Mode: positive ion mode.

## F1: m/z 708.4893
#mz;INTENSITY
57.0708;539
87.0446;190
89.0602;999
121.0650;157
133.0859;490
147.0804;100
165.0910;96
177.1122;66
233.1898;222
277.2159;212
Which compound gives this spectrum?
Likely Octoxynol-11, CC(C)(C)CC(C)(C)c1ccc(OCCOCCOCCOCCOCCOCCOCCOCCOCCOCCOCCO)cc1 (C36H66O12, [M+NH4]+). Likely class: Benzene and substituted derivatives. It comes off at 25.6 min.
Assigned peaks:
277.2159: C18H29O2+ (*CCOCCOc1ccc(C(C)(C)CC(C)(C)C)cc1)
233.1898: C16H25O+ (*CCOc1ccc(C(C)(C)CC(C)(C)C)cc1)
177.1122: C8H17O4+ (*CCOCCOCCOCCO)
165.0910: C10H13O2+
147.0804: C10H11O+
133.0859: C6H13O3+ (*CCOCCOCCO)
121.0650: C8H9O+
89.0602: C4H9O2+ (*CCOCCO)
87.0446: C4H7O2+
57.0708: C4H9+ (*C(C)(C)C)
Possible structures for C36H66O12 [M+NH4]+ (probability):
Octoxynol-11, CC(C)(C)CC(C)(C)c1ccc(OCCOCCOCCOCCOCCOCCOCCOCCOCCOCCOCCO)cc1 0.76
CCCCCCCCc1ccc(OCCOCCOCCOCCOCCOCCOCCOCCOCCOCCOCCO)cc1 0.03
none of these 0.21

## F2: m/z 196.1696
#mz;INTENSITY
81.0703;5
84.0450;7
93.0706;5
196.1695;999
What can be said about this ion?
Likely formula C12H21NO ([M+H]+, ion C12H22NO+). It comes off at 25.6 min.
Assigned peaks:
196.1695: precursor
93.0706: C7H9+ (loss of C5H13NO)
84.0450: C4H6NO+ (loss of C8H16)
81.0703: C6H9+ (loss of C6H13NO)
Possible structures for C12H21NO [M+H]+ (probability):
Calyxamine B, CC(=O)C=C1CC(C)(C)NC(C)(C)C1 0.05
NC(CO)C12CCCC1C1CCC2C1 (in silico) 0.03
none of these 0.92

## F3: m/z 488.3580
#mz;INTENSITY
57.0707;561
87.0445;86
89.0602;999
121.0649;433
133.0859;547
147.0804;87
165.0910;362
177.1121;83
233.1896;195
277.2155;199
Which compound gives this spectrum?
Likely CC(C)(C)CC(C)(C)c1ccc(OCCOCCOCCOCCOCCOCCO)cc1 (C26H46O7, [M+NH4]+). Likely class: Benzene and substituted derivatives. It comes off at 25.6 min.
Assigned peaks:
233.1896: C16H25O+ (*CCOc1ccc(C(C)(C)CC(C)(C)C)cc1)
165.0910: C10H13O2+
147.0804: C10H11O+
121.0649: C8H9O+
87.0445: C4H7O2+
57.0707: C4H9+ (*C(C)(C)C)
Possible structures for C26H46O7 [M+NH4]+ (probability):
CC(C)(C)CC(C)(C)c1ccc(OCCOCCOCCOCCOCCOCCO)cc1 0.77
none of these 0.23

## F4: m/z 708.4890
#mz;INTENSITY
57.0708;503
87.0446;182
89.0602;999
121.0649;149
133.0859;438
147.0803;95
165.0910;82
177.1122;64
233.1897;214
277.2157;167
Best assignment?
Likely Octoxynol-11, CC(C)(C)CC(C)(C)c1ccc(OCCOCCOCCOCCOCCOCCOCCOCCOCCOCCOCCO)cc1 (C36H66O12, [M+NH4]+). Likely class: Benzene and substituted derivatives. It comes off at 25.6 min.
Assigned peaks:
277.2157: C18H29O2+ (*CCOCCOc1ccc(C(C)(C)CC(C)(C)C)cc1)
233.1897: C16H25O+ (*CCOc1ccc(C(C)(C)CC(C)(C)C)cc1)
177.1122: C8H17O4+ (*CCOCCOCCOCCO)
165.0910: C10H13O2+
147.0803: C10H11O+
133.0859: C6H13O3+ (*CCOCCOCCO)
121.0649: C8H9O+
89.0602: C4H9O2+ (*CCOCCO)
87.0446: C4H7O2+
57.0708: C4H9+ (*C(C)(C)C)
Possible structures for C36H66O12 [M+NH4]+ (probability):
Octoxynol-11, CC(C)(C)CC(C)(C)c1ccc(OCCOCCOCCOCCOCCOCCOCCOCCOCCOCCOCCO)cc1 0.76
CCCCCCCCc1ccc(OCCOCCOCCOCCOCCOCCOCCOCCOCCOCCOCCO)cc1 0.03
none of these 0.21

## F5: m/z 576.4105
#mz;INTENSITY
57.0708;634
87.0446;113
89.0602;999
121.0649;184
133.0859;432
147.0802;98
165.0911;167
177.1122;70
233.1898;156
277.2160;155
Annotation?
Likely Anapoe-X-114, CC(C)(C)CC(C)(C)c1ccc(OCCOCCOCCOCCOCCOCCOCCOCCO)cc1 (C30H54O9, [M+NH4]+). It comes off at 25.6 min.
Assigned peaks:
277.2160: C18H29O2+ (*CCOCCOc1ccc(C(C)(C)CC(C)(C)C)cc1)
233.1898: C16H25O+ (*CCOc1ccc(C(C)(C)CC(C)(C)C)cc1)
177.1122: C8H17O4+ (*CCOCCOCCOCCO)
165.0911: C10H13O2+
147.0802: C10H11O+
133.0859: C6H13O3+ (*CCOCCOCCO)
121.0649: C8H9O+
89.0602: C4H9O2+ (*CCOCCO)
87.0446: C4H7O2+
57.0708: C4H9+ (*C(C)(C)C)
Possible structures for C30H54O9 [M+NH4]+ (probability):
Anapoe-X-114, CC(C)(C)CC(C)(C)c1ccc(OCCOCCOCCOCCOCCOCCOCCOCCO)cc1 0.72
none of these 0.28

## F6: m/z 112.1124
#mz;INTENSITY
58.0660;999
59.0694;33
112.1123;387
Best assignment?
Ion formula probably C7H14N+. This spectrum alone may not be enough to confirm it. It comes off at 25.6 min.
Assigned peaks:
112.1123: precursor
58.0660: C3H8N+ (loss of C4H6)
Possible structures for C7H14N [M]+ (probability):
1,1-dimethyl-3,6-dihydro-2H-pyridin-1-ium, C[N+]1(C)CC=CCC1 0.22
none of these 0.78

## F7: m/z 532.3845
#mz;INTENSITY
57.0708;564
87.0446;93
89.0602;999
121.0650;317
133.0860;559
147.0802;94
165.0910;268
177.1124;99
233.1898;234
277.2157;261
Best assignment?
Likely CC(C)(C)CC(C)(C)c1ccc(OCCOCCOCCOCCOCCOCCOCCO)cc1 (C28H50O8, [M+NH4]+). Likely class: Benzene and substituted derivatives. It comes off at 25.7 min.
Assigned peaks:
277.2157: C18H29O2+ (*CCOCCOc1ccc(C(C)(C)CC(C)(C)C)cc1)
233.1898: C16H25O+ (*CCOc1ccc(C(C)(C)CC(C)(C)C)cc1)
165.0910: C10H13O2+
147.0802: C10H11O+
121.0650: C8H9O+
87.0446: C4H7O2+
57.0708: C4H9+ (*C(C)(C)C)
Possible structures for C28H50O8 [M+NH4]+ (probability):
CC(C)(C)CC(C)(C)c1ccc(OCCOCCOCCOCCOCCOCCOCCO)cc1 0.78
none of these 0.22

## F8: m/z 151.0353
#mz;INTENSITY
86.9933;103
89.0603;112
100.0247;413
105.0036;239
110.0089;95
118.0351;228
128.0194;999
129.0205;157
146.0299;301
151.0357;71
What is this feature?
Probably not a sample metabolite as such: magnesium adduct ion, MgC5H7N2O2+. It comes off at 25.7 min.

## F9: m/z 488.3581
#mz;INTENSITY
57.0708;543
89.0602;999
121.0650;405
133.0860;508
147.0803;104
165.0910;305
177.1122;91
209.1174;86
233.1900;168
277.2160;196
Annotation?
Likely CC(C)(C)CC(C)(C)c1ccc(OCCOCCOCCOCCOCCOCCO)cc1 (C26H46O7, [M+NH4]+). Likely class: Benzene and substituted derivatives. It comes off at 25.7 min.
Assigned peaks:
233.1900: C16H25O+ (*CCOc1ccc(C(C)(C)CC(C)(C)C)cc1)
209.1174: C12H17O3+
165.0910: C10H13O2+
147.0803: C10H11O+
121.0650: C8H9O+
57.0708: C4H9+ (*C(C)(C)C)
Possible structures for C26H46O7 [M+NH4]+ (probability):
CC(C)(C)CC(C)(C)c1ccc(OCCOCCOCCOCCOCCOCCO)cc1 0.77
none of these 0.23

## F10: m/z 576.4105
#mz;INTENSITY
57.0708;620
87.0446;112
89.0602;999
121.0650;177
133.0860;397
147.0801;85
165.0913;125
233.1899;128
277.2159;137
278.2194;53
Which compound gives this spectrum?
Likely Anapoe-X-114, CC(C)(C)CC(C)(C)c1ccc(OCCOCCOCCOCCOCCOCCOCCOCCO)cc1 (C30H54O9, [M+NH4]+). Likely class: Benzene and substituted derivatives. It comes off at 25.7 min.
Assigned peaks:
277.2159: C18H29O2+ (*CCOCCOc1ccc(C(C)(C)CC(C)(C)C)cc1)
233.1899: C16H25O+ (*CCOc1ccc(C(C)(C)CC(C)(C)C)cc1)
165.0913: C10H13O2+
147.0801: C10H11O+
133.0860: C6H13O3+ (*CCOCCOCCO)
121.0650: C8H9O+
89.0602: C4H9O2+ (*CCOCCO)
87.0446: C4H7O2+
57.0708: C4H9+ (*C(C)(C)C)
Possible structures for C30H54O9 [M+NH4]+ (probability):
Anapoe-X-114, CC(C)(C)CC(C)(C)c1ccc(OCCOCCOCCOCCOCCOCCOCCOCCO)cc1 0.72
none of these 0.28

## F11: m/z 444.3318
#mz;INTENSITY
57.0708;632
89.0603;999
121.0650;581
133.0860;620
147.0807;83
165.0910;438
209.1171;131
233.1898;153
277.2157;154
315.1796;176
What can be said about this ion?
Likely CC(C)(C)CC(C)(C)c1ccc(OCCOCCOCCOCCOCCO)cc1 (C24H42O6, [M+NH4]+). Likely class: Benzene and substituted derivatives. It comes off at 25.7 min.
Assigned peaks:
315.1796: C16H27O6+ (*c1ccc(OCCOCCOCCOCCOCCO)cc1)
233.1898: C16H25O+ (*CCOc1ccc(C(C)(C)CC(C)(C)C)cc1)
209.1171: C12H17O3+
165.0910: C10H13O2+
147.0807: C10H11O+
121.0650: C8H9O+
57.0708: C4H9+ (*C(C)(C)C)
Possible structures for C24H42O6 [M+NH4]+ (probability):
CC(C)(C)CC(C)(C)c1ccc(OCCOCCOCCOCCOCCO)cc1 0.75
none of these 0.25

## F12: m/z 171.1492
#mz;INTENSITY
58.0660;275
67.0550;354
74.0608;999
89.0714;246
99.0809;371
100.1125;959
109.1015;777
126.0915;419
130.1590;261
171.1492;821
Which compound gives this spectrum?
Likely formula C9H18N2O ([M+H]+, ion C9H19N2O+). It comes off at 25.7 min.
Assigned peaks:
171.1492: precursor
126.0915: C7H12NO+ (loss of C2H7N)
109.1015: C8H13+ (loss of CH6N2O)
100.1125: C6H14N+ (loss of C3H5NO)
99.0809: C6H11O+ (loss of C3H8N2)
89.0714: C3H9N2O+ (loss of C6H10)
74.0608: C3H8NO+ (loss of C6H11N)
67.0550: C5H7+ (loss of C4H12N2O)
58.0660: C3H8N+ (loss of C6H11NO)

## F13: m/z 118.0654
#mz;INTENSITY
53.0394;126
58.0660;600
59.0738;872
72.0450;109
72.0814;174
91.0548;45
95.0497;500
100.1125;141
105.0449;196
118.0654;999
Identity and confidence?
The ion is C8H8N+. It comes off at 25.7 min.

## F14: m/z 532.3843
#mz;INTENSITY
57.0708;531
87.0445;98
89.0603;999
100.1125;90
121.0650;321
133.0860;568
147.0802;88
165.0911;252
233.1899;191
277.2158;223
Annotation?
Likely CC(C)(C)CC(C)(C)c1ccc(OCCOCCOCCOCCOCCOCCOCCO)cc1 (C28H50O8, [M+NH4]+). Likely class: Benzene and substituted derivatives. It comes off at 25.7 min.
Assigned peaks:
277.2158: C18H29O2+ (*CCOCCOc1ccc(C(C)(C)CC(C)(C)C)cc1)
233.1899: C16H25O+ (*CCOc1ccc(C(C)(C)CC(C)(C)C)cc1)
165.0911: C10H13O2+
147.0802: C10H11O+
121.0650: C8H9O+
87.0445: C4H7O2+
57.0708: C4H9+ (*C(C)(C)C)
Possible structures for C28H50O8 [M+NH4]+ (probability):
CC(C)(C)CC(C)(C)c1ccc(OCCOCCOCCOCCOCCOCCOCCO)cc1 0.78
none of these 0.22

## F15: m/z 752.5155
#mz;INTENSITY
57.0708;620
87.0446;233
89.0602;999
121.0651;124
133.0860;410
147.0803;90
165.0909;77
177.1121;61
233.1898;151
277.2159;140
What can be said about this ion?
Likely CC(C)(C)CC(C)(C)c1ccc(OCCOCCOCCOCCOCCOCCOCCOCCOCCOCCOCCOCCO)cc1 (C38H70O13, [M+NH4]+). Likely class: Benzene and substituted derivatives. It comes off at 25.8 min.
Assigned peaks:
277.2159: C18H29O2+ (*CCOCCOc1ccc(C(C)(C)CC(C)(C)C)cc1)
233.1898: C16H25O+ (*CCOc1ccc(C(C)(C)CC(C)(C)C)cc1)
177.1121: C8H17O4+ (*CCOCCOCCOCCO)
165.0909: C10H13O2+
147.0803: C10H11O+
133.0860: C6H13O3+ (*CCOCCOCCO)
121.0651: C8H9O+
89.0602: C4H9O2+ (*CCOCCO)
87.0446: C4H7O2+
57.0708: C4H9+ (*C(C)(C)C)
Possible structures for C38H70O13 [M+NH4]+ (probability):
CC(C)(C)CC(C)(C)c1ccc(OCCOCCOCCOCCOCCOCCOCCOCCOCCOCCOCCOCCO)cc1 0.75
CCCCCCCCc1ccc(OCCOCCOCCOCCOCCOCCOCCOCCOCCOCCOCCOCCO)cc1 0.04
none of these 0.21

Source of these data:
Species named by the depositors: Water
Material: river water passive sampler extract
Method: in-house method, reversed-phase LC-HRMS
Keywords: Network
MassIVE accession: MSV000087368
